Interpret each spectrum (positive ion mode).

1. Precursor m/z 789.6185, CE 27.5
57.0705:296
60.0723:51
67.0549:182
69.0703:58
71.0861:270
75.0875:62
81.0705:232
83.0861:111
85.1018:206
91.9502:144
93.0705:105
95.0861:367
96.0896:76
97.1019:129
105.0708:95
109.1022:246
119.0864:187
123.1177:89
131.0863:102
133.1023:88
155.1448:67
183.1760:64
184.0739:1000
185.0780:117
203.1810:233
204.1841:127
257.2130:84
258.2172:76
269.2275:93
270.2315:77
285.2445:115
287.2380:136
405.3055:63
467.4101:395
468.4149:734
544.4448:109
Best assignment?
Tentatively the lipid PC 36:1 (C44H86NO8P, [M+H]+). What was isolated is the M+1 isotope of that ion. The spectrum may be mixed. Retention time: 18.7 min.

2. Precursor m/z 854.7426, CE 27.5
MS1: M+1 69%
67.0546:51 (C5H7+)
71.0857:254 (C5H11+)
81.0701:168 (C6H9+)
83.0858:218 (C6H11+)
85.1015:291 (C6H13+)
91.9532:131
95.0860:532 (C7H11+)
97.1014:129 (C7H13+)
104.9656:44
109.1017:387 (C8H13+)
123.1171:134 (C9H15+)
155.1447:45 (C10H19O+)
163.1481:102 (C12H19+)
165.1647:60 (C12H21+)
183.1750:846 (C12H23O+)
193.0342:57 (C6H9O7+)
195.9908:58
199.1698:48 (C12H23O2+)
280.9983:58
411.3481:124 (C25H47O4+)
437.3621:70 (C27H49O4+)
439.3800:1000 (C27H51O4+)
467.4073:89 (C29H55O4+)
586.9843:50
617.3506:51
637.5422:568 (C39H73O6+)
709.5834:49
773.1339:53
820.2908:54
What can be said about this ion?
Ion C51H100NO8+, likely [M+NH4]+ of C51H96O8; structure open. Retention time: 18.7 min.

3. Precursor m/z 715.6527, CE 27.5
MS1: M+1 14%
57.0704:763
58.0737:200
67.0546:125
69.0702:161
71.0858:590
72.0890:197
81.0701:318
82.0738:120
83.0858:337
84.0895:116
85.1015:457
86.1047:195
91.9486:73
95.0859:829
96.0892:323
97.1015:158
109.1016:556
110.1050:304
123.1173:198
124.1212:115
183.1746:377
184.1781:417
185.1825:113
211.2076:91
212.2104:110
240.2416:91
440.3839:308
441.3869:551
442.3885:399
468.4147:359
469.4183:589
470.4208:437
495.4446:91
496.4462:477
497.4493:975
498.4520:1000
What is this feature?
By mass alone: 123.1173 C9H15+, 109.1016 C8H13+, 97.1015 C7H13+, 95.0859 C7H11+, 85.1015 C6H13+, 83.0858 C6H11+, 81.0701 C6H9+, 71.0858 C5H11+, 69.0702 C5H9+, 67.0546 C5H7+, 57.0704 C4H9+. Formula candidates: C42H87N2O6+ (88% of fragment height). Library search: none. Retention time: 18.7 min.

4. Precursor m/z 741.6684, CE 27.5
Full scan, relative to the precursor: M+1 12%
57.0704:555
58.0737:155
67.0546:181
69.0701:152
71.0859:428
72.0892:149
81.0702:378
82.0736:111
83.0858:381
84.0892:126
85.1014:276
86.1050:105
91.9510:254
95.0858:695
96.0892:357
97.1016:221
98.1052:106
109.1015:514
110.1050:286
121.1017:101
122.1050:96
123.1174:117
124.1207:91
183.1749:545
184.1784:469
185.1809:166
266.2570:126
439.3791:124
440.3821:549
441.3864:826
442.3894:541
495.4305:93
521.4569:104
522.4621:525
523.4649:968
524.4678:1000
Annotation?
By mass alone: 123.1174 C9H15+, 121.1017 C9H13+, 109.1015 C8H13+, 97.1016 C7H13+, 95.0858 C7H11+, 85.1014 C6H13+, 83.0858 C6H11+, 81.0702 C6H9+, 71.0859 C5H11+, 69.0701 C5H9+, 67.0546 C5H7+, 57.0704 C4H9+. Formula: undetermined. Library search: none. Retention time: 18.7 min.

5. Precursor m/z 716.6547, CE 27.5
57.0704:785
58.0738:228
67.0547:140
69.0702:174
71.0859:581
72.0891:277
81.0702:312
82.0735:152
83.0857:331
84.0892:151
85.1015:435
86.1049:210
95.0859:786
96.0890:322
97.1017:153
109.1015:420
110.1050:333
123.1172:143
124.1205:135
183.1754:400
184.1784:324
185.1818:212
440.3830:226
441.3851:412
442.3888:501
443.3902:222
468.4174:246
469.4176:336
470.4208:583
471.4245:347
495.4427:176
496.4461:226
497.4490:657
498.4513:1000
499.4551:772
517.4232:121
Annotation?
By mass alone: 123.1172 C9H15+, 109.1015 C8H13+, 97.1017 C7H13+, 95.0859 C7H11+, 85.1015 C6H13+, 83.0857 C6H11+, 81.0702 C6H9+, 71.0859 C5H11+, 69.0702 C5H9+, 67.0547 C5H7+, 57.0704 C4H9+. Formula candidates: C46H86NO4+ (84% of fragment height). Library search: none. Retention time: 18.7 min.

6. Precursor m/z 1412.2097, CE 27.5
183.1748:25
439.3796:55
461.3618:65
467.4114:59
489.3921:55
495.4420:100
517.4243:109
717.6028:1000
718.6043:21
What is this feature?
Best ion formula, uncertain: C86H164NaO12+. Some main peaks are unassigned, so the spectrum may be mixed. Retention time: 18.8 min.

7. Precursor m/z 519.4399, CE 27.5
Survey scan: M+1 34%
55.0547:128 (C4H7+)
57.0704:490 (C4H9+)
66.0982:33
67.0258:30
67.0546:495 (C5H7+)
69.0703:193 (C5H9+)
71.0859:377 (C5H11+)
79.0543:57 (C6H7+)
81.0701:768 (C6H9+)
83.0858:321 (C6H11+)
85.0653:50 (C5H9O+)
85.1013:293 (C6H13+)
91.0544:41 (C7H7+)
91.9534:256
93.0703:119 (C7H9+)
95.0858:1000 (C7H11+)
97.1013:204 (C7H13+)
105.0708:72 (C8H9+)
107.0860:128 (C8H11+)
109.1016:609 (C8H13+)
111.0817:44 (C7H11O+)
119.0859:50 (C9H11+)
121.1018:195 (C9H13+)
123.1174:361 (C9H15+)
133.1018:89 (C10H13+)
135.1175:80 (C10H15+)
137.1329:109 (C10H17+)
147.1170:75 (C11H15+)
161.1332:62 (C12H17+)
165.1650:51 (C12H21+)
183.1750:262 (C12H23O+)
189.1656:60 (C14H21+)
263.2384:138 (C18H31O+)
293.0032:37
519.4427:448 (C33H59O4+ precursor)
Which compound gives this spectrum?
Best ion formula, uncertain: C33H59O4+. Retention time: 18.8 min.

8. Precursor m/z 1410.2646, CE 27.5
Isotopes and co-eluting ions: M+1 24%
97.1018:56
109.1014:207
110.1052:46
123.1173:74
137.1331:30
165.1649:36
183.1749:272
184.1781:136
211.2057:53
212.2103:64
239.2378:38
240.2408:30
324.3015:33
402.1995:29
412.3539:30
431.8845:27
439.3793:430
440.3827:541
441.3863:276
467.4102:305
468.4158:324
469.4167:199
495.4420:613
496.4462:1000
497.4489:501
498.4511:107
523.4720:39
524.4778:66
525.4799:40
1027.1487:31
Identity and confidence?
By mass alone: 123.1173 C9H15+, 97.1018 C7H13+. Formula: undetermined. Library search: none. Retention time: 18.8 min.

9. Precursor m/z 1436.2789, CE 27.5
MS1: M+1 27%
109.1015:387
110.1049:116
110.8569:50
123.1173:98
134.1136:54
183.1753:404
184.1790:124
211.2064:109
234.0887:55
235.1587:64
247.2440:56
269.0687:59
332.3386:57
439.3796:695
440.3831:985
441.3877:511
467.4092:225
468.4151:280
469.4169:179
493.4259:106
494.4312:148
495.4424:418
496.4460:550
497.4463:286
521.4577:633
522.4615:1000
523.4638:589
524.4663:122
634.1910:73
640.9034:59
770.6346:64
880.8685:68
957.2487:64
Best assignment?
By mass alone: 123.1173 C9H15+, 109.1015 C8H13+. Formula: undetermined. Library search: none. Retention time: 18.8 min.

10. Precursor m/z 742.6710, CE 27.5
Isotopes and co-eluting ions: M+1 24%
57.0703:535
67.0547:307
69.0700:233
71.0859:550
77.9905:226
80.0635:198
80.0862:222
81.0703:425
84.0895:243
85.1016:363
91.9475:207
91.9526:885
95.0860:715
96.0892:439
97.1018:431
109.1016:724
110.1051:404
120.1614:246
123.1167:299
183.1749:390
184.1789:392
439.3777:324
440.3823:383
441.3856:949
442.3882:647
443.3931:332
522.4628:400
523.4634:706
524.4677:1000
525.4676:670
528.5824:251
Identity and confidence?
By mass alone: 109.1016 C8H13+, 97.1018 C7H13+, 95.0860 C7H11+, 85.1016 C6H13+, 81.0703 C6H9+, 71.0859 C5H11+, 69.0700 C5H9+, 67.0547 C5H7+, 57.0703 C4H9+. Formula: undetermined. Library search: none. Retention time: 18.8 min.

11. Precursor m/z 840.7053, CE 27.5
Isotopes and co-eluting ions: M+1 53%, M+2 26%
67.0546:373 (C5H7+)
69.0703:192 (C5H9+)
71.0859:353 (C5H11+)
79.0550:140 (C6H7+)
81.0702:701 (C6H9+)
83.0859:444 (C6H11+)
85.1015:298 (C6H13+)
90.0000:133
91.0546:328 (C7H7+)
91.9506:1000
93.0704:303 (C7H9+)
95.0860:957 (C7H11+)
97.0653:133 (C6H9O+)
97.1017:203 (C7H13+)
105.0704:305 (C8H9+)
106.9677:119
107.0860:226 (C8H11+)
109.1017:627 (C8H13+)
117.0707:219 (C9H9+)
119.0862:284 (C9H11+)
121.1014:299 (C9H13+)
123.1173:261 (C9H15+)
131.0863:256 (C10H11+)
133.1016:460 (C10H13+)
135.1173:257 (C10H15+)
147.1176:244 (C11H15+)
161.1337:210 (C12H17+)
179.9770:129
183.1752:523 (C12H23O+)
184.9772:136
201.1648:144 (C15H21+)
203.1784:266 (C15H23+)
257.2127:690 (C15H29O3+)
287.2383:173 (C20H31O+)
337.2755:280 (C21H37O3+)
519.4420:982 (C33H59O4+)
Which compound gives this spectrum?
Best ion formula, uncertain: C53H94NO6+. Likely class: Glycerolipids. Retention time: 18.8 min.

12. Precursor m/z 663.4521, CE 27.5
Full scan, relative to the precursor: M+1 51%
55.9070:77
91.9529:327
143.9252:86
298.9642:88
316.7812:86
381.0842:107
439.2045:326 (C26H32O4P+)
495.2668:1000 (C30H40O4P+)
551.3285:473 (C34H48O4P+)
565.9851:90
Which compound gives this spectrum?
Tentatively Tris(2,4-di-tert-butylphenyl)phosphate, CC(C)(C)c1ccc(OP(=O)(Oc2ccc(C(C)(C)C)cc2C(C)(C)C)Oc2ccc(C(C)(C)C)cc2C(C)(C)C)c(C(C)(C)C)c1 (C42H63O4P, [M+H]+). This scan alone may not settle the call. Retention time: 18.8 min.
Possible structures for C42H63O4P [M+H]+ (probability): Tris(2,4-di-tert-butylphenyl)phosphate, CC(C)(C)c1ccc(OP(=O)(Oc2ccc(C(C)(C)C)cc2C(C)(C)C)Oc2ccc(C(C)(C)C)cc2C(C)(C)C)c(C(C)(C)C)c1: 64%; tris(3,5-ditert-butylphenyl) phosphate, CC(C)(C)c1cc(OP(=O)(Oc2cc(C(C)(C)C)cc(C(C)(C)C)c2)Oc2cc(C(C)(C)C)cc(C(C)(C)C)c2)cc(C(C)(C)C)c1: 6%; other: 30%

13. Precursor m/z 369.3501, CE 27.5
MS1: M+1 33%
76.9646:51
81.0703:147 (C6H9+)
85.1015:57 (C6H13+)
91.9503:475
95.0859:182 (C7H11+)
109.1015:162 (C8H13+)
125.1674:58
135.1172:197 (C10H15+)
147.1174:247 (C11H15+)
149.1330:91 (C11H17+)
161.1333:240 (C12H17+)
175.1488:133 (C13H19+)
184.8694:79
201.1668:87
215.1810:123 (C16H23+)
233.2283:69 (C17H29+)
243.2102:78 (C18H27+)
244.1524:66
259.2414:77 (C19H31+)
267.1229:66
280.3440:91
369.3524:1000 (C27H45+ precursor)
Identity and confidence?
Best ion formula, uncertain: C27H45+. Likely class: Steroids and steroid derivatives. Retention time: 18.9 min.

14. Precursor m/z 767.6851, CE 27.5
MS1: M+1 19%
57.0704:689 (C4H9+)
58.0738:164
67.0547:313 (C5H7+)
69.0703:265 (C5H9+)
71.0859:527 (C5H11+)
72.0891:116
81.0702:717 (C6H9+)
82.0736:206
83.0859:379 (C6H11+)
84.0892:126
85.1016:476 (C6H13+)
86.1051:115
91.9491:168
91.9549:131
95.0859:967 (C7H11+)
96.0893:476
97.1017:311 (C7H13+)
109.1016:672 (C8H13+)
110.1050:296
123.1174:324 (C9H15+)
124.1207:165
183.1751:405 (C12H23O+)
184.1785:261
211.2065:236 (C14H27O+)
212.2090:198
264.2406:166
467.4101:227 (C29H55O4+)
468.4141:636
469.4187:1000
470.4202:679 (C28H56NO4+)
520.4444:379
521.4489:931
522.4537:764 (C32H60NO4+)
548.4760:356
549.4819:567 (C30H65N2O6+)
550.4842:716 (C34H64NO4+)
Best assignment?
Best ion formula, uncertain: C46H91N2O6+. This ion alone may not settle the call. Retention time: 18.9 min.

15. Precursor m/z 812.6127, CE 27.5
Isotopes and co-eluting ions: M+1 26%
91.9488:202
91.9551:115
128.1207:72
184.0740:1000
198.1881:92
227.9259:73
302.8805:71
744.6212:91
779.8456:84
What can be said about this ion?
Best ion formula, uncertain: C46H85NO8P+. What was isolated is the M+2 isotope of that ion. Retention time: 18.9 min.

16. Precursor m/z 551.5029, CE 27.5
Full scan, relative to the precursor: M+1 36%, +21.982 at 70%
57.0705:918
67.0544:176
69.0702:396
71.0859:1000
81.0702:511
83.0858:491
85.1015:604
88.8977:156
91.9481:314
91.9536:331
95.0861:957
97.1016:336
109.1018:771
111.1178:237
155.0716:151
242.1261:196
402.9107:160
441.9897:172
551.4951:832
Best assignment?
Formula candidates: C35H67O4+ (75% of fragment height). Under C35H67O4+: fragment formulas: 155.0716 C8H11O3+, 111.1178 C8H15+, 109.1018 C8H13+, 97.1016 C7H13+, 95.0861 C7H11+, 85.1015 C6H13+, 83.0858 C6H11+, 81.0702 C6H9+, 71.0859 C5H11+, 69.0702 C5H9+, 67.0544 C5H7+, 57.0705 C4H9+. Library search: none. Retention time: 18.9 min.

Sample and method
Organism or sample type: Mus musculus
Instrument: Thermo Q Exactive Orbitrap
Treatment: vehicle
Medium: linoleic acid-enriched diet
Material: blood plasma
Sample: diet: LA; sample source: Plasma; chromatography: Reversed phase; Thermo Acclaim C30 (150 x 2.1mm,3um)
Study: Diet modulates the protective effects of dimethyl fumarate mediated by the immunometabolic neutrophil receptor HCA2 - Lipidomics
